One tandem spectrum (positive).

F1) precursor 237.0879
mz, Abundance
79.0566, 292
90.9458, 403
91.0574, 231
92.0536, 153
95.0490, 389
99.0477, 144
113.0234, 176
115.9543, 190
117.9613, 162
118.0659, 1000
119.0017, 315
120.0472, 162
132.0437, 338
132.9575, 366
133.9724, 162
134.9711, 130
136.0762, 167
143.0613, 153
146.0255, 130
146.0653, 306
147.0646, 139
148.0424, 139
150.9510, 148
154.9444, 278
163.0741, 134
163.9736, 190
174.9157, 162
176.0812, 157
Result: Tentative composition C11H13N2O4+. Much of the strong signal is not assigned to this ion. RT = 1.1 min

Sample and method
Organism or sample type: Mus musculus
Acquired on: maXis
Study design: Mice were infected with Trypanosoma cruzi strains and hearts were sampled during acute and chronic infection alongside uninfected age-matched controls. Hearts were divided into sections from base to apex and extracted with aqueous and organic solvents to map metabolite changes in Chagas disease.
Health: uninfected control
Material: heart tissue
Study: Heart sections from Trypanosoma cruzi-infected mice
Repository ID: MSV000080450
